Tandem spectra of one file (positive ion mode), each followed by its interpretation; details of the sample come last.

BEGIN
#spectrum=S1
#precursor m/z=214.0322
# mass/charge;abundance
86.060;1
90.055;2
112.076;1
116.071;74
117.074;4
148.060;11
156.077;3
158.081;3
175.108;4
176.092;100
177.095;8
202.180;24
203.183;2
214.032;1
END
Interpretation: Formula: undetermined. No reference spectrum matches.

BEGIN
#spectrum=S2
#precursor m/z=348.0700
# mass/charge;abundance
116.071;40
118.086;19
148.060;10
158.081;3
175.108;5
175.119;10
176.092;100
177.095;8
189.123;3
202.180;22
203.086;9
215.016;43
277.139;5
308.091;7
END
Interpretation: Fragments with one fitting formula: 148.060 C5H10NO4+, 118.086 C5H12NO2+, 116.071 C5H10NO2+. Formula: undetermined. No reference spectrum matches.

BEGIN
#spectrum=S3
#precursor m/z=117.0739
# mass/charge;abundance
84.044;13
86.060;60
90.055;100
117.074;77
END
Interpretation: Ion formula C5H10NO2+; adduct and structure open. The selected precursor is its M+1 isotope peak. Confidence 0.94.

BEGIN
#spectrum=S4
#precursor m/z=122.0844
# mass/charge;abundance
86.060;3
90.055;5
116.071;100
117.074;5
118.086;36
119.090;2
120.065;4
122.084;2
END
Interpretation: Formula: undetermined. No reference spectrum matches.

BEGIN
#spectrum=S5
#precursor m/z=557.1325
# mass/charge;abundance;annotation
143.019;34;C2H7O7+
145.035;13;
155.019;14;C3H7O7+
167.019;15;C4H7O7+
169.035;36;C4H9O7+
245.051;16;C6H13O10+
275.025;13;C6H11O12+
365.105;100;C12H22NaO11+
539.110;18;
END
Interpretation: Ion formula probably C18H30NaO18+. Confidence 0.72.

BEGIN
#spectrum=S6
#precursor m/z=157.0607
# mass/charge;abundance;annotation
110.071;8;
111.008;9;C5H3O3+ loss of CH6N2
111.055;67;C5H7N2O+ loss of CH2O2
111.075;20;
112.076;16;
115.087;5;
139.003;21;
157.061;100;C6H9N2O3+ precursor
END
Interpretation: Likely formula C6H8N2O3 ([M+H]+, ion C6H9N2O3+). Confidence 0.76.
Possible structures for C6H8N2O3 [M+H]+ (probability): O=C(O)C(O)Cc1c[nH]cn1 23% | something else 77%

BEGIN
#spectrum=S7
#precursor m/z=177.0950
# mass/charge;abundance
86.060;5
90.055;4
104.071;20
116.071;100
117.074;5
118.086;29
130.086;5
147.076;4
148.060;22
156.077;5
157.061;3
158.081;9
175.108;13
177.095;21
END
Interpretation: Likely formula C7H13NO4 ([M+H]+, ion C7H14NO4+). The selected precursor is its M+1 isotope peak. Confidence 0.90.

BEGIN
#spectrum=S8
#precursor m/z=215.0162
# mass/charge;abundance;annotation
52.083;1;
169.011;1;C5H6NaO5+ loss of CH2O2
215.016;100;C6H8NaO7+ precursor
END
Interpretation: [M+Na]+ of C6H8O7; best candidate, uncertain: Citric acid, O=C(O)CC(O)(CC(=O)O)C(=O)O. A better scan would help confirm this. Confidence 0.53.
Possible structures for C6H8O7 [M+Na]+ (probability): Citric acid, O=C(O)CC(O)(CC(=O)O)C(=O)O 53% | Isocitric acid, O=C(O)CC(C(=O)O)C(O)C(=O)O 13% | Glucaro-1,4-lactone, O=C1OC(C(O)C(=O)O)C(O)C1O 5% | 3-hydroxypropane-1,1,3-tricarboxylic acid, O=C(O)C(O)CC(C(=O)O)C(=O)O 3% | 5-dehydro-4-deoxy-glucaric acid, O=C(O)C(=O)CC(O)C(O)C(=O)O 3% | something else 23%

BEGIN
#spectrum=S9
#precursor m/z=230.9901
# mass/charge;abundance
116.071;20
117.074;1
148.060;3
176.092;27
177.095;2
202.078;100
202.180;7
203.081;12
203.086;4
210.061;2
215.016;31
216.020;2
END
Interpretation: Ion formula C6H8KO7+; adduct and structure open. This ion alone may not settle the call. Some main peaks are unassigned, so the spectrum may be mixed.

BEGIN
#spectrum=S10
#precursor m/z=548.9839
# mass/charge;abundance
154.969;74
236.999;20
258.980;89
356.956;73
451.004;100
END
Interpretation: Likely inorganic or metal-containing ion. Confidence 0.80.

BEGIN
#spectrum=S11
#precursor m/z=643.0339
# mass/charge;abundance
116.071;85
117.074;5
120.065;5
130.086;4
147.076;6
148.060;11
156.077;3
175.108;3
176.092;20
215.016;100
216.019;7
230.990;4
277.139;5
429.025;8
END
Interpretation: Fragments with one fitting formula: 148.060 C5H10NO4+, 147.076 C5H11N2O3+, 116.071 C5H10NO2+. Formula: undetermined. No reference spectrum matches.

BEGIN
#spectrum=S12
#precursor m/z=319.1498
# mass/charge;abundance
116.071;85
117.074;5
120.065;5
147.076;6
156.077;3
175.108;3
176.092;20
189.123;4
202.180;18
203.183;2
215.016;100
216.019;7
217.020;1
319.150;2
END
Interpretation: Ion formula C13H23N2O7+; adduct and structure open. A better scan would help confirm this. Some main peaks are unassigned, so the spectrum may be mixed.

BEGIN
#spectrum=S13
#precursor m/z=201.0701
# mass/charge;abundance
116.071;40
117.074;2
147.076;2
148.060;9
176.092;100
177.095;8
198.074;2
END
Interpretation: Fragments with one fitting formula: 148.060 C5H10NO4+, 116.071 C5H10NO2+. Formula: undetermined. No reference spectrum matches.

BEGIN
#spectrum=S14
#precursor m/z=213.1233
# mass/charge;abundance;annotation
70.065;77;C4H8N+
84.081;15;C5H10N+
116.071;20;C5H10NO2+ loss of C5H7NO
213.124;100;C10H17N2O3+ precursor
END
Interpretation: Likely Pro-Pro, O=C(O)C1CCCN1C(=O)C1CCCN1 or a close isomer (C10H16N2O3, [M+H]+). Confidence 0.77.
Possible structures for C10H16N2O3 [M+H]+ (probability): Pro-Pro, O=C(O)C1CCCN1C(=O)C1CCCN1 77% | something else 23%

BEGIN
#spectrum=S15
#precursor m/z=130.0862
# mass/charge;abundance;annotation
84.044;99;C4H6NO+ loss of C2H6O
84.081;49;C5H10N+ loss of CH2O2
85.048;2;
85.084;1;
102.055;1;
130.086;100;C6H12NO2+ precursor
END
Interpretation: [M+H]+ of C6H11NO2; best candidate, uncertain: Pipecolic acid, O=C(O)C1CCCCN1. Likely class: Carboxylic acids and derivatives. Confidence 0.69.
Possible structures for C6H11NO2 [M+H]+ (probability): Pipecolic acid, O=C(O)C1CCCCN1 69% | something else 31%
